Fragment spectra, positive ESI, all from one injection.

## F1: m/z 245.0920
m/z 74.0239 intensiteit 9 "C2H4NO2+ (C11H9NO lost)", m/z 86.0965 intensiteit 5, m/z 130.0653 intensiteit 13 "C9H8N+ (C4H5NO3 lost)", m/z 144.0810 intensiteit 100 "C10H10N+ (C3H3NO3 lost)", m/z 145.0842 intensiteit 13
m/z 170.0601 intensiteit 31 "C11H8NO+ (C2H5NO2 lost)", m/z 203.0818 intensiteit 19 "C11H11N2O2+ (C2H2O lost)", m/z 245.0919 intensiteit 22 "C13H13N2O3+ precursor"
Interpretation: Tentative composition C13H13N2O3+. This spectrum alone may not be enough to confirm it. Confidence 0.75. tR 78 s.

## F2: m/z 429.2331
m/z 70.0653 intensiteit 83 "C4H8N+", m/z 86.0964 intensiteit 26 "C5H12N+", m/z 143.0316 intensiteit 44, m/z 154.0838 intensiteit 47, m/z 180.0994 intensiteit 13
m/z 196.0947 intensiteit 80, m/z 201.0609 intensiteit 20, m/z 208.0945 intensiteit 26, m/z 229.1545 intensiteit 81 "C11H21N2O3+", m/z 236.1255 intensiteit 19
m/z 267.1677 intensiteit 100, m/z 268.1709 intensiteit 12, m/z 270.1310 intensiteit 51, m/z 279.1676 intensiteit 10, m/z 280.1155 intensiteit 10
m/z 291.1674 intensiteit 9, m/z 298.1260 intensiteit 11, m/z 309.1781 intensiteit 81, m/z 310.1817 intensiteit 14, m/z 316.1363 intensiteit 85
m/z 317.1396 intensiteit 10, m/z 393.1996 intensiteit 34
Interpretation: Likely formula C19H32N4O7 ([M+H]+, ion C19H33N4O7+). A better scan would help confirm this. Confidence 0.76. tR 125 s.

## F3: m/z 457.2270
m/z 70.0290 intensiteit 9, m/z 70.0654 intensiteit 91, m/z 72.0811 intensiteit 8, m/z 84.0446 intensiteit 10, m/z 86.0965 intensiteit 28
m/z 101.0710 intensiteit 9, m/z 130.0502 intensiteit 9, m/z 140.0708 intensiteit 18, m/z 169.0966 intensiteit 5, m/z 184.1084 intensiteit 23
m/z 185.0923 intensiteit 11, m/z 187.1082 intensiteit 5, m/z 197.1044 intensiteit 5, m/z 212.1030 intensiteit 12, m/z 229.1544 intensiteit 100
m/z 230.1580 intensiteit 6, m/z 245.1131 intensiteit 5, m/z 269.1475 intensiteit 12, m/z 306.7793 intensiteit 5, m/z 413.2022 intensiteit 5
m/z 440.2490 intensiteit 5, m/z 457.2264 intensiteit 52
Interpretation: Small ions: 140.0708 C7H10NO2+, 130.0502 C5H8NO3+, 101.0710 C4H9N2O+, 86.0965 C5H12N+, 84.0446 C4H6NO+, 72.0811 C4H10N+, 70.0654 C4H8N+, 70.0290 C3H4NO+. Formula candidates: C24H33N4O3S+, score 0.13. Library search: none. tR 116 s.

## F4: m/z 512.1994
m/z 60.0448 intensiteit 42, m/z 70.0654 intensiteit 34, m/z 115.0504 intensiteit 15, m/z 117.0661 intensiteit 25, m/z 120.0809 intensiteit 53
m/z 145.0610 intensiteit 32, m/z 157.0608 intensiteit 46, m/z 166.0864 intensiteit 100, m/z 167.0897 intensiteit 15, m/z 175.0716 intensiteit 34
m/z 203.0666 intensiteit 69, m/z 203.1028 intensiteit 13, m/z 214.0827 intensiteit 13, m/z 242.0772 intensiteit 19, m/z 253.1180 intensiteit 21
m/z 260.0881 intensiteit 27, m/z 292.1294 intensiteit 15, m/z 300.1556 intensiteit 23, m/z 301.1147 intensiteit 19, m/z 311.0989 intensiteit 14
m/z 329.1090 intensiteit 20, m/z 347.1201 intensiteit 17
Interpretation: Small ions: 166.0864 C9H12NO2+, 157.0608 C6H9N2O3+, 145.0610 C5H9N2O3+, 120.0809 C8H10N+, 117.0661 C4H9N2O2+, 115.0504 C4H7N2O2+, 70.0654 C4H8N+, 60.0448 C2H6NO+. No confident formula. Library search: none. tR 79 s.

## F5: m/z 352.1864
m/z 86.0965 intensiteit 49 "C5H12N+", m/z 136.0760 intensiteit 28 "C8H10NO+", m/z 143.1181 intensiteit 100 "C7H15N2O+", m/z 144.1213 intensiteit 7, m/z 165.0547 intensiteit 23 "C9H9O3+ (C8H17N3O2 lost)"
m/z 171.1128 intensiteit 17 "C8H15N2O2+ (C9H11NO3 lost)", m/z 182.0814 intensiteit 38 "C9H12NO3+ (C8H14N2O2 lost)"
Interpretation: [M+H]+ of C17H25N3O5; a weak lead is Gly-Ile-Tyr, CCC(C)C(NC(=O)CN)C(=O)NC(Cc1ccc(O)cc1)C(=O)O or something close to it. Confidence 0.52. tR 135 s.
Ranked candidates for C17H25N3O5 [M+H]+: Gly-Leu-Tyr, CC(C)CC(NC(=O)CN)C(=O)NC(Cc1ccc(O)cc1)C(=O)O (20%); Gly-Ile-Tyr, CCC(C)C(NC(=O)CN)C(=O)NC(Cc1ccc(O)cc1)C(=O)O (12%); none of these (68%)

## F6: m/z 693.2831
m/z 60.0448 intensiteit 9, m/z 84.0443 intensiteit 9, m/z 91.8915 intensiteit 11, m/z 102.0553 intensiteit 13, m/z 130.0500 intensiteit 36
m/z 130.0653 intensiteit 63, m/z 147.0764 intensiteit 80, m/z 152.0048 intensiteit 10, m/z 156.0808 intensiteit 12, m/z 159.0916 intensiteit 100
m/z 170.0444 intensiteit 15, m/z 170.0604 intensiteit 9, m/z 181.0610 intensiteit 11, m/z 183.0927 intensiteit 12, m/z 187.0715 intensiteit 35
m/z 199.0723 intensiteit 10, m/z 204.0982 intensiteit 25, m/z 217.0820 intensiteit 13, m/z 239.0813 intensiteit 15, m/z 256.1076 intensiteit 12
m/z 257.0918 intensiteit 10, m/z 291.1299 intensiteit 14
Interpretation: Small ions: 159.0916 C10H11N2+, 156.0808 C11H10N+, 147.0764 C5H11N2O3+, 130.0653 C9H8N+, 130.0500 C5H8NO3+, 102.0553 C4H8NO2+, 84.0443 C4H6NO+, 60.0448 C2H6NO+. Formula candidates: C39H42N4O6P+, score 0.10. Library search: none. tR 71 s.

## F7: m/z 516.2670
m/z 70.0654 intensiteit 65 "C4H8N+", m/z 86.0964 intensiteit 5 "C5H12N+", m/z 141.1025 intensiteit 7 "C7H13N2O+", m/z 169.0974 intensiteit 5 "C8H13N2O2+", m/z 201.1237 intensiteit 40 "C9H17N2O3+"
m/z 202.1268 intensiteit 4, m/z 217.1183 intensiteit 100 "C9H17N2O4+", m/z 218.1219 intensiteit 8, m/z 229.1183 intensiteit 17 "C10H17N2O4+", m/z 288.1555 intensiteit 9 "C12H22N3O5+"
Interpretation: [M+H]+ of C22H37N5O9; a weak lead is CC(C)CC(N)C(=O)NC(CC(=O)O)C(=O)NC(C)C(=O)N1CCCC1C(=O)NC(C(=O)O)C(C)O or something close to it. Class: Polypeptides. Confidence 0.51. tR 90 s.

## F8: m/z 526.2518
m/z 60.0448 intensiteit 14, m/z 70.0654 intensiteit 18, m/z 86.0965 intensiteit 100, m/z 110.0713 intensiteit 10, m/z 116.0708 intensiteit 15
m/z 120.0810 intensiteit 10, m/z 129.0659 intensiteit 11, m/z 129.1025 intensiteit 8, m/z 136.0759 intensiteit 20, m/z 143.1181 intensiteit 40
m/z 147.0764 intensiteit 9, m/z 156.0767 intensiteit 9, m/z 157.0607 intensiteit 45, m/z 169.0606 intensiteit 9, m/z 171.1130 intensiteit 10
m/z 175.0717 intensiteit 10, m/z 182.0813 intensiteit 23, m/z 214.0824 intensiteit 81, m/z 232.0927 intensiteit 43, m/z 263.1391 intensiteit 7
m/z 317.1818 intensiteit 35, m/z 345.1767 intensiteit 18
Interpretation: Small ions: 171.1130 C8H15N2O2+, 169.0606 C7H9N2O3+, 157.0607 C6H9N2O3+, 156.0767 C6H10N3O2+, 147.0764 C5H11N2O3+, 143.1181 C7H15N2O+, 136.0759 C8H10NO+, 129.1025 C6H13N2O+, 129.0659 C5H9N2O2+, 120.0810 C8H10N+, 116.0708 C5H10NO2+, 110.0713 C5H8N3+, 86.0965 C5H12N+, 70.0654 C4H8N+, 60.0448 C2H6NO+. No confident formula. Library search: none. tR 136 s.

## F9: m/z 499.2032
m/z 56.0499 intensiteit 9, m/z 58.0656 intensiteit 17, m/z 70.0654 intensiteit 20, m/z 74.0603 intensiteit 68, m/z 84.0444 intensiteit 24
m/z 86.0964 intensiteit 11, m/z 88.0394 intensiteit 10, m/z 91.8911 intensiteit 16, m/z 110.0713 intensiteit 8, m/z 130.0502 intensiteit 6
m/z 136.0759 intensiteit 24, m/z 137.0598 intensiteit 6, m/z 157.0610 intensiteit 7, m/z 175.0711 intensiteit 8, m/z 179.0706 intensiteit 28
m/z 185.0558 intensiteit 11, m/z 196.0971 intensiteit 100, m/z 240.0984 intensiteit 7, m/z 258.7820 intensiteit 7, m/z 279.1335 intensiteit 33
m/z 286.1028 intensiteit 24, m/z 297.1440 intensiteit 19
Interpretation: Small ions: 157.0610 C6H9N2O3+, 137.0598 C8H9O2+, 136.0759 C8H10NO+, 130.0502 C5H8NO3+, 110.0713 C5H8N3+, 88.0394 C3H6NO2+, 86.0964 C5H12N+, 84.0444 C4H6NO+, 74.0603 C3H8NO+, 70.0654 C4H8N+, 58.0656 C3H8N+, 56.0499 C3H6N+. Formula candidates: C21H31N4O10+, score 0.14. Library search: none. tR 122 s.

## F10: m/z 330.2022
m/z 70.0654 intensiteit 100 "C4H8N+", m/z 72.0810 intensiteit 9 "C4H10N+", m/z 74.0602 intensiteit 14 "C3H8NO+", m/z 86.0965 intensiteit 23 "C5H12N+", m/z 127.0865 intensiteit 5 "C6H11N2O+"
m/z 129.1025 intensiteit 12 "C6H13N2O+", m/z 132.1021 intensiteit 8 "C6H14NO2+ (C9H14N2O3 lost)", m/z 153.1022 intensiteit 6 "C8H13N2O+ (C7H15NO4 lost)", m/z 157.1335 intensiteit 11 "C8H17N2O+ (C7H11NO4 lost)", m/z 171.1128 intensiteit 36 "C8H15N2O2+ (C7H13NO3 lost)"
m/z 199.1080 intensiteit 21 "C9H15N2O3+ (C6H13NO2 lost)", m/z 229.1546 intensiteit 84 "C11H21N2O3+ (C4H7NO2 lost)", m/z 230.1580 intensiteit 7, m/z 330.2021 intensiteit 23 "C15H28N3O5+ precursor"
Interpretation: Likely formula C15H27N3O5 ([M+H]+, ion C15H28N3O5+). Class: Carboxylic acids and derivatives. Confidence 0.99. tR 87 s.
Ranked candidates for C15H27N3O5 [M+H]+: Thr-Pro-Ile, CCC(C)C(NC(=O)C1CCCN1C(=O)C(N)C(C)O)C(=O)O (27%); Thr-Pro-Leu, CC(C)CC(NC(=O)C1CCCN1C(=O)C(N)C(C)O)C(=O)O (15%); none of these (58%)

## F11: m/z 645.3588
m/z 56.0500 intensiteit 11 "C3H6N+", m/z 70.0654 intensiteit 69 "C4H8N+", m/z 72.0810 intensiteit 20 "C4H10N+", m/z 84.0446 intensiteit 30 "C4H6NO+", m/z 86.0965 intensiteit 100 "C5H12N+"
m/z 101.0710 intensiteit 61 "C4H9N2O+", m/z 120.0809 intensiteit 47 "C8H10N+", m/z 130.0500 intensiteit 15 "C5H8NO3+", m/z 130.0653 intensiteit 15 "C9H8N+", m/z 136.0760 intensiteit 10 "C8H10NO+"
m/z 147.0767 intensiteit 29 "C5H11N2O3+", m/z 156.0769 intensiteit 11 "C6H10N3O2+", m/z 159.0919 intensiteit 22 "C10H11N2+", m/z 233.1649 intensiteit 21 "C14H21N2O+", m/z 247.1113 intensiteit 13 "C18H15O+"
m/z 261.1596 intensiteit 17 "C15H21N2O2+", m/z 301.1140 intensiteit 12 "C11H17N4O6+", m/z 302.1708 intensiteit 13 "C13H24N3O5+", m/z 313.1877 intensiteit 12 "C14H25N4O4+", m/z 333.1561 intensiteit 17 "C16H21N4O4+"
m/z 387.1879 intensiteit 17 "C16H27N4O7+", m/z 645.3557 intensiteit 20 "C30H50N6NaO8+ precursor"
Interpretation: Likely formula C30H50N6O8 ([M+Na]+, ion C30H50N6NaO8+). Class: Polypeptides. Another ion of the same compound would help confirm this. Confidence 0.89. tR 144 s.

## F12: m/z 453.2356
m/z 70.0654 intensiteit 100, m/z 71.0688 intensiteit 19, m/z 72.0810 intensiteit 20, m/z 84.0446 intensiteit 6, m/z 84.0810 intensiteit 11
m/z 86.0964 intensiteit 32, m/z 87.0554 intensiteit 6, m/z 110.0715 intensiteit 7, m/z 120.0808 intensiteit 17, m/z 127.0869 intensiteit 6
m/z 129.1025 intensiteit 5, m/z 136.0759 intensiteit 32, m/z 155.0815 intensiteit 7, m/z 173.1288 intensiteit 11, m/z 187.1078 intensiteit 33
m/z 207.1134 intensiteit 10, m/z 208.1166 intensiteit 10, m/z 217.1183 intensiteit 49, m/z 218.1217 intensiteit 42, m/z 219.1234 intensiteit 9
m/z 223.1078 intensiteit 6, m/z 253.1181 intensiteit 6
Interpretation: Small ions: 173.1288 C8H17N2O2+, 155.0815 C7H11N2O2+, 136.0759 C8H10NO+, 129.1025 C6H13N2O+, 127.0869 C6H11N2O+, 120.0808 C8H10N+, 110.0715 C5H8N3+, 87.0554 C3H7N2O+, 86.0964 C5H12N+, 84.0810 C5H10N+, 84.0446 C4H6NO+, 72.0810 C4H10N+, 70.0654 C4H8N+. No confident formula. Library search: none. tR 134 s.

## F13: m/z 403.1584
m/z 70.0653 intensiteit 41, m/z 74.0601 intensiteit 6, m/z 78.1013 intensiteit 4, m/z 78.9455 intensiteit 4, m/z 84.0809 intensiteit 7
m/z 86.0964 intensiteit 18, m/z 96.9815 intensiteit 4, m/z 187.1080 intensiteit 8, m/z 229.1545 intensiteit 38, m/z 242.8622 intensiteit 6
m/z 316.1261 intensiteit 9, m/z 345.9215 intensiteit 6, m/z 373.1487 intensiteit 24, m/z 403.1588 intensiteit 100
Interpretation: Mass differences fit CH2O to 373.1487. Small ions: 86.0964 C5H12N+, 84.0809 C5H10N+, 74.0601 C3H8NO+, 70.0653 C4H8N+. Formula candidates: C17H24N4NaO6+, score 0.11. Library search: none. tR 104 s.

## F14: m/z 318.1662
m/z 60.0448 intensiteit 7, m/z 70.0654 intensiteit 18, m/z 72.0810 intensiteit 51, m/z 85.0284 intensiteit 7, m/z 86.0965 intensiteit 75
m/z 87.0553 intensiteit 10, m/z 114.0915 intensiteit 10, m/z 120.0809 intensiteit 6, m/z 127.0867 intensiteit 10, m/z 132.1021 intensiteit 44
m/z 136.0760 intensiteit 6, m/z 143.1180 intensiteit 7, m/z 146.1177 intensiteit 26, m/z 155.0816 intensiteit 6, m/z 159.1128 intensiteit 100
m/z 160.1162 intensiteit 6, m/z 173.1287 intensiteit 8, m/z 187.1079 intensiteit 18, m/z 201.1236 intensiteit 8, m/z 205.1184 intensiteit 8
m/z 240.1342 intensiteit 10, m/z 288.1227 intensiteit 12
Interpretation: Small ions: 173.1287 C8H17N2O2+, 159.1128 C7H15N2O2+, 155.0816 C7H11N2O2+, 146.1177 C7H16NO2+, 143.1180 C7H15N2O+, 136.0760 C8H10NO+, 132.1021 C6H14NO2+, 127.0867 C6H11N2O+, 120.0809 C8H10N+, 114.0915 C6H12NO+, 87.0553 C3H7N2O+, 86.0965 C5H12N+, 85.0284 C4H5O2+, 72.0810 C4H10N+, 70.0654 C4H8N+, 60.0448 C2H6NO+. Formula candidates: C13H24N3O6+, score 0.21. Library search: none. tR 137 s.

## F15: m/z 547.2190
m/z 70.0654 intensiteit 100 "C4H8N+", m/z 86.0965 intensiteit 93 "C5H12N+", m/z 147.0765 intensiteit 45 "C5H11N2O3+", m/z 159.0763 intensiteit 23 "C6H11N2O3+", m/z 167.0813 intensiteit 8 "C8H11N2O2+"
m/z 171.0766 intensiteit 28 "C7H11N2O3+", m/z 184.1084 intensiteit 13 "C8H14N3O2+", m/z 187.0717 intensiteit 42 "C7H11N2O4+", m/z 203.1031 intensiteit 10 "C8H15N2O4+", m/z 204.0981 intensiteit 15 "C7H14N3O4+"
m/z 212.1032 intensiteit 43 "C9H14N3O3+", m/z 213.0872 intensiteit 14 "C9H13N2O4+", m/z 215.1390 intensiteit 9 "C10H19N2O3+", m/z 230.1131 intensiteit 8 "C9H16N3O4+", m/z 231.0975 intensiteit 16 "C9H15N2O5+"
m/z 238.1179 intensiteit 7 "C11H16N3O3+", m/z 248.1240 intensiteit 56 "C9H18N3O5+", m/z 284.1239 intensiteit 18 "C12H18N3O5+", m/z 300.1556 intensiteit 18 "C13H22N3O5+", m/z 301.1504 intensiteit 89
m/z 302.1538 intensiteit 12, m/z 401.2032 intensiteit 9 "C17H29N4O7+ (C4H6N2O2S lost)"
Interpretation: Likely formula C21H34N6O9S ([M+H]+, ion C21H35N6O9S+). Class: Polypeptides. Confidence 0.87. tR 83 s.
Ranked candidates for C21H34N6O9S [M+H]+: CSCCC(NC(=O)C(N)CC(=O)O)C(=O)N1CCCC1C(=O)NC(CC(N)=O)C(=O)NC(C)C(=O)O (in silico) (14%); CSCCC(N)C(=O)NC(CC(=O)O)C(=O)N1CCCC1C(=O)NC(CC(N)=O)C(=O)NC(C)C(=O)O (in silico) (3%); none of these (83%)

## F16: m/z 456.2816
m/z 70.0654 intensiteit 100 "C4H8N+", m/z 71.0687 intensiteit 5, m/z 72.0810 intensiteit 37 "C4H10N+", m/z 74.0603 intensiteit 8 "C3H8NO+", m/z 84.0446 intensiteit 6 "C4H6NO+"
m/z 84.0809 intensiteit 50 "C5H10N+", m/z 86.0964 intensiteit 21 "C5H12N+", m/z 91.8910 intensiteit 4, m/z 110.0714 intensiteit 22 "C5H8N3+", m/z 116.0706 intensiteit 5 "C5H10NO2+"
m/z 117.1024 intensiteit 6 "C5H13N2O+", m/z 120.0809 intensiteit 8 "C8H10N+", m/z 129.1024 intensiteit 61 "C6H13N2O+", m/z 156.0769 intensiteit 10 "C6H10N3O2+", m/z 183.1493 intensiteit 4 "C10H19N2O+"
m/z 201.1237 intensiteit 5 "C9H17N2O3+", m/z 215.1389 intensiteit 60 "C10H19N2O3+", m/z 221.1287 intensiteit 6 "C12H17N2O2+", m/z 228.1344 intensiteit 6 "C10H18N3O3+", m/z 229.1545 intensiteit 49 "C11H21N2O3+"
m/z 230.1580 intensiteit 6, m/z 245.1130 intensiteit 4 "C10H17N2O5+"
Interpretation: Tentative composition C21H38N5O6+. Confidence 0.67. tR 132 s.

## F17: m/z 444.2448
m/z 70.0654 intensiteit 100 "C4H8N+", m/z 71.0687 intensiteit 6, m/z 72.0810 intensiteit 6 "C4H10N+", m/z 157.0970 intensiteit 17 "C7H13N2O2+", m/z 185.0923 intensiteit 32 "C8H13N2O3+"
m/z 187.1080 intensiteit 7 "C8H15N2O3+", m/z 205.1183 intensiteit 18 "C8H17N2O4+", m/z 284.1604 intensiteit 7 "C13H22N3O4+ (C6H12N2O3 lost)", m/z 302.1708 intensiteit 66 "C13H24N3O5+ (C6H10N2O2 lost)", m/z 303.1742 intensiteit 12
Interpretation: Tentative composition C19H34N5O7+. Another ion of the same compound would help confirm this. Confidence 0.73. tR 83 s.

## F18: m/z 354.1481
m/z 56.0499 intensiteit 5 "C3H6N+", m/z 70.0653 intensiteit 9 "C4H8N+", m/z 104.0529 intensiteit 30 "C4H10NS+", m/z 120.0809 intensiteit 64 "C8H10N+", m/z 121.0845 intensiteit 4
m/z 158.0963 intensiteit 20 "C11H12N+ (C5H12N2O4S lost)", m/z 159.0765 intensiteit 5 "C6H11N2O3+ (C10H13NOS lost)", m/z 203.1182 intensiteit 100 "C12H15N2O+ (C4H9NO3S lost)", m/z 204.1215 intensiteit 9, m/z 207.0799 intensiteit 19
m/z 251.1211 intensiteit 52 "C13H19N2OS+ (C3H5NO3 lost)", m/z 252.1245 intensiteit 6, m/z 279.1160 intensiteit 6 "C14H19N2O2S+ (C2H5NO2 lost)"
Interpretation: [M+H]+ of C16H23N3O4S; probably Phe-Met-Gly, CSCCC(NC(=O)C(N)Cc1ccccc1)C(=O)NCC(=O)O or a near isomer. Class: Carboxylic acids and derivatives. Confidence 0.71. tR 113 s.
Ranked candidates for C16H23N3O4S [M+H]+: Phe-Met-Gly, CSCCC(NC(=O)C(N)Cc1ccccc1)C(=O)NCC(=O)O (71%); none of these (29%)

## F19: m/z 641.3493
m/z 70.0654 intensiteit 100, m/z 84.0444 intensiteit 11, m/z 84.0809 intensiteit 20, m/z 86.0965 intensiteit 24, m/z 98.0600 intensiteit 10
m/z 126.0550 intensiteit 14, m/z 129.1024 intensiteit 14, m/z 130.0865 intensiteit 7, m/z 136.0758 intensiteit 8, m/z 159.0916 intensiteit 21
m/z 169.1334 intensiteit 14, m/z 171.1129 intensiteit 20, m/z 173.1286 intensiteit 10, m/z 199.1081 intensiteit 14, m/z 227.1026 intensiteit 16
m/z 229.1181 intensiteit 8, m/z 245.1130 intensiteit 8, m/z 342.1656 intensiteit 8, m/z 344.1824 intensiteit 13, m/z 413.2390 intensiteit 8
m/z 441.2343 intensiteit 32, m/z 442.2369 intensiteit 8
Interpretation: Small ions: 173.1286 C8H17N2O2+, 171.1129 C8H15N2O2+, 169.1334 C9H17N2O+, 159.0916 C10H11N2+, 136.0758 C8H10NO+, 130.0865 C6H12NO2+, 129.1024 C6H13N2O+, 126.0550 C6H8NO2+, 98.0600 C5H8NO+, 86.0965 C5H12N+, 84.0809 C5H10N+, 84.0444 C4H6NO+, 70.0654 C4H8N+. Formula candidates: C28H53N2O14+, score 0.21. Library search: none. tR 147 s.

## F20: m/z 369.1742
m/z 70.0654 intensiteit 15 "C4H8N+", m/z 72.0809 intensiteit 4 "C4H10N+", m/z 84.0807 intensiteit 3 "C5H10N+", m/z 86.0965 intensiteit 11 "C5H12N+", m/z 87.0552 intensiteit 8 "C3H7N2O+"
m/z 109.0373 intensiteit 4 "C3H6N2NaO+", m/z 110.0714 intensiteit 10 "C5H8N3+", m/z 114.0914 intensiteit 10 "C6H12NO+", m/z 116.0706 intensiteit 12 "C5H10NO2+", m/z 129.1022 intensiteit 4 "C6H13N2O+"
m/z 136.0760 intensiteit 5 "C8H10NO+", m/z 142.0863 intensiteit 3 "C7H12NO2+", m/z 173.0922 intensiteit 3 "C7H13N2O3+ (C7H13N2NaO3 lost)", m/z 196.0605 intensiteit 8 "C9H10NO4+ (C5H16N3NaO2 lost)", m/z 196.0692 intensiteit 4 "C6H11N3NaO3+ (C8H15NO3 lost)"
m/z 213.0869 intensiteit 4 "C9H13N2O4+ (C5H13N2NaO2 lost)", m/z 230.1129 intensiteit 3, m/z 298.1166 intensiteit 5, m/z 339.1635 intensiteit 5 "C13H24N4NaO5+ (CH2O lost)", m/z 351.1634 intensiteit 3 "C14H24N4NaO5+ (H2O lost)"
m/z 352.1472 intensiteit 7 "C14H23N3NaO6+ (NH3 lost)", m/z 369.1739 intensiteit 100 "C14H26N4NaO6+ precursor"
Interpretation: Tentative composition C14H26N4NaO6+. Confidence 0.71. tR 122 s.

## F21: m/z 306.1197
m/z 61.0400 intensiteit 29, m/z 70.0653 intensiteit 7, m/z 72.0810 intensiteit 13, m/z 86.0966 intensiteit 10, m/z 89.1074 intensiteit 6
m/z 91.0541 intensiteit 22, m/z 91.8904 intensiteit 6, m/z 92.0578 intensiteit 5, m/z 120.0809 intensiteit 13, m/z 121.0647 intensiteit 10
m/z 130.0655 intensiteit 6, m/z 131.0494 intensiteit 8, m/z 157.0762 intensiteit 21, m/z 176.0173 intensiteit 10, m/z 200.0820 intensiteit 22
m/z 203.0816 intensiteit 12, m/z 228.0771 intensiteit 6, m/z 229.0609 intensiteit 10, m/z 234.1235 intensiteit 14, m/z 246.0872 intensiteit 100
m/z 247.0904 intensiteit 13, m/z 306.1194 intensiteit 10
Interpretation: Formula candidates: C13H16N5O4+, score 0.76. Top candidate: [M+H]+ of C13H15N5O4. If C13H16N5O4+: fragments: 246.0872 C12H12N3O3+, 234.1235 C12H16N3O2+, 229.0609 C12H9N2O3+, 228.0771 C12H10N3O2+, 203.0816 C11H11N2O2+, 200.0820 C11H10N3O+, 157.0762 C10H9N2+, 131.0494 C9H7O+, 130.0655 C9H8N+, 121.0647 C8H9O+, 120.0809 C8H10N+, 91.0541 C7H7+, 86.0966 C5H12N+, 72.0810 C4H10N+, 70.0653 C4H8N+. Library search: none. tR 75 s.

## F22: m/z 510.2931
m/z 60.0448 intensiteit 9 "C2H6NO+", m/z 70.0654 intensiteit 100 "C4H8N+", m/z 72.0810 intensiteit 22 "C4H10N+", m/z 86.0964 intensiteit 29 "C5H12N+", m/z 98.0601 intensiteit 15 "C5H8NO+"
m/z 120.0809 intensiteit 11 "C8H10N+", m/z 126.0551 intensiteit 12 "C6H8NO2+", m/z 136.0761 intensiteit 9 "C8H10NO+", m/z 145.0610 intensiteit 7 "C5H9N2O3+", m/z 157.0606 intensiteit 12 "C6H9N2O3+"
m/z 166.0862 intensiteit 23 "C9H12NO2+", m/z 183.1496 intensiteit 18 "C10H19N2O+", m/z 195.1128 intensiteit 10 "C10H15N2O2+", m/z 203.0667 intensiteit 15 "C7H11N2O5+", m/z 203.1026 intensiteit 25 "C8H15N2O4+"
m/z 211.1441 intensiteit 21 "C11H19N2O2+", m/z 245.1132 intensiteit 8 "C10H17N2O5+", m/z 260.0877 intensiteit 8 "C9H14N3O6+", m/z 265.1180 intensiteit 6 "C13H17N2O4+", m/z 300.1551 intensiteit 45 "C13H22N3O5+"
m/z 329.1095 intensiteit 6 "C12H17N4O7+ (C12H23N lost)", m/z 397.2075 intensiteit 7 "C18H29N4O6+ (C6H11NO lost)"
Interpretation: Likely formula C24H39N5O7 ([M+H]+, ion C24H40N5O7+). Class: Polypeptides. Confidence 0.89. tR 77 s.

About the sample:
Species: Homo sapiens
Instrument: Q Exactive
Study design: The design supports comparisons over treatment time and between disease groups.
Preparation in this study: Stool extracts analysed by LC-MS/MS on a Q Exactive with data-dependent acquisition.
Sample metadata: material: feces; clinical group: inflammatory bowel disease; time: week 0
Title: Untargeted Metabolomics Samples UCSD
Keywords: untargeted metabolomics, LCMS
